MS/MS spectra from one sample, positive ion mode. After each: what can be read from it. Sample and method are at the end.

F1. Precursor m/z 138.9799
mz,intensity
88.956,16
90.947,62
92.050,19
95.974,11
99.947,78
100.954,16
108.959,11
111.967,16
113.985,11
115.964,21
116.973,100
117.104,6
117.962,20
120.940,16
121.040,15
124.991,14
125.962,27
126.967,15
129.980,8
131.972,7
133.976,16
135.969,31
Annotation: Reads as inorganic or metal-containing ion. (p = 0.80). It comes off at 258 s.

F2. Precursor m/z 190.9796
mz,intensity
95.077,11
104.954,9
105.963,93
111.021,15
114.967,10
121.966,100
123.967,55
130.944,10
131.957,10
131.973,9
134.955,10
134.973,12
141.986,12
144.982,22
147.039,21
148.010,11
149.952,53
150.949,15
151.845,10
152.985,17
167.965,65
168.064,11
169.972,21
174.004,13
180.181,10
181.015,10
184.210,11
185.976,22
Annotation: Reads as inorganic or metal-containing ion. This scan alone may not settle the call. (p = 0.78). It comes off at 242 s.

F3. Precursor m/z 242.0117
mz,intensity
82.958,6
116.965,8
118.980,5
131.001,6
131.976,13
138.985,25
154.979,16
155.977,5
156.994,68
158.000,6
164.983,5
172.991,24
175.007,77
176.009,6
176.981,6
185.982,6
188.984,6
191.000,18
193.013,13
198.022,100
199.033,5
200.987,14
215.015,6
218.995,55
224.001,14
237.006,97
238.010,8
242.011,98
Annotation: Likely iron adduct ion: FeC8H12NO4+. (p = 0.91). It comes off at 242 s.

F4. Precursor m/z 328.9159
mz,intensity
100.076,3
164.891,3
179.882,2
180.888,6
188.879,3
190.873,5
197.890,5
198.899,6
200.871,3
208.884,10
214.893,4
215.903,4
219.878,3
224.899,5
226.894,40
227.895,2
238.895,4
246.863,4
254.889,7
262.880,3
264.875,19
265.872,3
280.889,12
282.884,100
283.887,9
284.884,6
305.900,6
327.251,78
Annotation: Reads as inorganic or metal-containing ion. (p = 0.80). It comes off at 275 s.

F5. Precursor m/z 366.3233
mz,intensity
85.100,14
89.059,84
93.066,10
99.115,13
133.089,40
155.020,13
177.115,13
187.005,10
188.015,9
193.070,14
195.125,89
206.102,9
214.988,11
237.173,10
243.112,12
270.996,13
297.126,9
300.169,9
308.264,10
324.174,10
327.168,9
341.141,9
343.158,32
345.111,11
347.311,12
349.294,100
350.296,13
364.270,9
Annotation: Unknown. It comes off at 273 s.

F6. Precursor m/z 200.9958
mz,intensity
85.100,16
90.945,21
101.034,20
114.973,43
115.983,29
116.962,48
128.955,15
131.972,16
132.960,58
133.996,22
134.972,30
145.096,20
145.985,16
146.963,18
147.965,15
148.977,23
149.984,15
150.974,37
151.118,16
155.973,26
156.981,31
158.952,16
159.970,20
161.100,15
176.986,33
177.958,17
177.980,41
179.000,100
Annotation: Neutral losses: 3 H2O to 146.963. It comes off at 276 s.

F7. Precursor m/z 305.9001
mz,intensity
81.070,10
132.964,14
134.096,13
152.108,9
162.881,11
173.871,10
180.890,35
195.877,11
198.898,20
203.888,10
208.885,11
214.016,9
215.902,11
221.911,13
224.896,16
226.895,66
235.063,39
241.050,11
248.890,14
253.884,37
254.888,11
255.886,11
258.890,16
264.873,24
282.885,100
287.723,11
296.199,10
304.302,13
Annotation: Unknown. It comes off at 267 s.

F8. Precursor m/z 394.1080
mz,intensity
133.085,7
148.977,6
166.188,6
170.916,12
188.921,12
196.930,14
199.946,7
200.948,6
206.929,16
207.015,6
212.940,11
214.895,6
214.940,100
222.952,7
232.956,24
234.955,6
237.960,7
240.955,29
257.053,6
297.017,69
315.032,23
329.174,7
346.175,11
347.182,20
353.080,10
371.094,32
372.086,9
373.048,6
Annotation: Tentative composition C19H22Cl2N3O2+. (p = 0.71). It comes off at 255 s.
Fragment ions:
  353.080 C17H19Cl2N2O2+ (C2H3N lost)
  297.017 C13H11Cl2N2O2+ (C6H11N lost)
  240.955 C9H3Cl2N2O2+

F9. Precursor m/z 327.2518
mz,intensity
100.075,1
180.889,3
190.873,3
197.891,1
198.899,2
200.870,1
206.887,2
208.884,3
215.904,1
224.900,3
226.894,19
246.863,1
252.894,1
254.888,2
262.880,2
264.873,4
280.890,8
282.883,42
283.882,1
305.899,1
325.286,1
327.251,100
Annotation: Tentative composition C19H35O4+. This scan alone may not settle the call. It comes off at 277 s.

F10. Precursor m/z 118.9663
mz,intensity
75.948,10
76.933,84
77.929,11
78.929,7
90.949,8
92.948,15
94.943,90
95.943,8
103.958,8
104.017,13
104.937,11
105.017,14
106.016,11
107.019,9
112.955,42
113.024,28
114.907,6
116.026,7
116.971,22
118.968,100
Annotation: Reads as inorganic or metal-containing ion. (p = 0.80). It comes off at 254 s.

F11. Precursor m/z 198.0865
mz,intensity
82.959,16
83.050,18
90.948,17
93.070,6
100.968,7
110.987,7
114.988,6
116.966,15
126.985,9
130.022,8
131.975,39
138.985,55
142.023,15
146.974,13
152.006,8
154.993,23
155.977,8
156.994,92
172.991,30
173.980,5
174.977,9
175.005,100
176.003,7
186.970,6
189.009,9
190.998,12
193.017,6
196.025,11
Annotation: Neutral losses: C4H8 to 142.023. It comes off at 243 s.

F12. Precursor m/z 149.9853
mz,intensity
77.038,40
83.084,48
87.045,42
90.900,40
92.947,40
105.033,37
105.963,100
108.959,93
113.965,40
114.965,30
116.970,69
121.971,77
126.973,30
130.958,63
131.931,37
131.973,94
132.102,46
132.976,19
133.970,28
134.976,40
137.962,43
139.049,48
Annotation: Neutral losses: 2 H2O to 113.965. It comes off at 241 s.

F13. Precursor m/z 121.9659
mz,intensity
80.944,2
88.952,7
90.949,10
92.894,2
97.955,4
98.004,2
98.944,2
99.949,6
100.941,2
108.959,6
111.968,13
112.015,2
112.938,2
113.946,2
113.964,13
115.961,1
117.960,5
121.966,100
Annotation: Reads as inorganic or metal-containing ion. This scan alone may not settle the call. (p = 0.78). It comes off at 237 s.

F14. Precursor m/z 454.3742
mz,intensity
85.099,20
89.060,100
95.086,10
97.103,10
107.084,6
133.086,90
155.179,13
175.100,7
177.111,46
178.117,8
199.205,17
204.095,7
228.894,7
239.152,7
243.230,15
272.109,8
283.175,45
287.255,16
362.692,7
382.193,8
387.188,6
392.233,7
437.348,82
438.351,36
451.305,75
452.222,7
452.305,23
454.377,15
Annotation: C23H52NO7+; most likely C23H48O7 as [M+NH4]+. No structure assigned. Likely class: Organooxygen compounds. (p = 0.88). It comes off at 268 s.
Fragment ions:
  454.377 C23H52NO7+ (precursor)
  437.348 C23H49O7+ (NH3 lost)
  283.175 C12H27O7+
  243.230 C15H31O2+
  199.205 C13H27O+
  177.111 C8H17O4+
  155.179 C11H23+
  133.086 C6H13O3+
  95.086 C7H11+
  89.060 C4H9O2+
Structure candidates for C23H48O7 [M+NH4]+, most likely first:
  CCCCCCCCCCCOCCOCCOCCOCCOCCOCCO: 0.39
  CCC(C)CCCCCCCOCCOCCOCCOCCOCCOCCO (in silico): 0.04
  not listed: 0.57

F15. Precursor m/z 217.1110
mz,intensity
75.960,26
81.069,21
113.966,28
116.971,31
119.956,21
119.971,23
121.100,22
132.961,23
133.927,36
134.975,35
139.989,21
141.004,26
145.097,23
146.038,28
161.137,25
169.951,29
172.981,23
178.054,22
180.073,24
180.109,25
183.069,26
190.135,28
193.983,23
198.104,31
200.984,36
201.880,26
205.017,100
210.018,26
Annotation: Unassigned. It comes off at 249 s.

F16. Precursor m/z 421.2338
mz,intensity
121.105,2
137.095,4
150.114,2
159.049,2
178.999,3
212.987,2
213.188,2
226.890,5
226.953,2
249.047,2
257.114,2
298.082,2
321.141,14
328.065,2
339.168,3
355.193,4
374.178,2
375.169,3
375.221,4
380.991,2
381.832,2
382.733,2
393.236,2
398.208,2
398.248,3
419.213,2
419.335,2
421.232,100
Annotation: Ion formula C18H39NaO7P+; adduct and structure open. This scan alone may not settle the call. It comes off at 258 s.

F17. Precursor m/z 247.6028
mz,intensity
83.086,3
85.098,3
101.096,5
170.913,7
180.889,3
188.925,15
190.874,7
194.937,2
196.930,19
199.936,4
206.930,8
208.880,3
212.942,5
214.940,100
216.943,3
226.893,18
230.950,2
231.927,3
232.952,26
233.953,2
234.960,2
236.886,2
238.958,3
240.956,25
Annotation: Reads as inorganic or metal-containing ion. (p = 0.80). It comes off at 257 s.

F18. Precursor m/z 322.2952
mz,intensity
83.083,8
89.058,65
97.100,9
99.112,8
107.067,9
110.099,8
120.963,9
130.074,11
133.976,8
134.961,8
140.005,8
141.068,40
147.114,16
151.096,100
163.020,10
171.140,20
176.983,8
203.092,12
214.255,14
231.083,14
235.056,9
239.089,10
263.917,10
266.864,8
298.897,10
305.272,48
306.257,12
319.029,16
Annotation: Tentative composition C17H40NO4+. Much of the strong signal is not assigned to this ion. It comes off at 278 s.

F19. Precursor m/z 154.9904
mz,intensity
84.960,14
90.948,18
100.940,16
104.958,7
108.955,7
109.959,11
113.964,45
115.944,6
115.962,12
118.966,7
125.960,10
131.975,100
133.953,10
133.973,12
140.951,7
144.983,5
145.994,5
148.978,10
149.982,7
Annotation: Reads as inorganic or metal-containing ion. (p = 0.80). It comes off at 249 s.

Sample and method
Acquired on: maXis
Study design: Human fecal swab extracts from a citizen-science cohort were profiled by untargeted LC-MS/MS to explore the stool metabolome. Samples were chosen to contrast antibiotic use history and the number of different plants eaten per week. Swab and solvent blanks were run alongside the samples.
Run type: blank
Title: AMG 500 09202016
Repository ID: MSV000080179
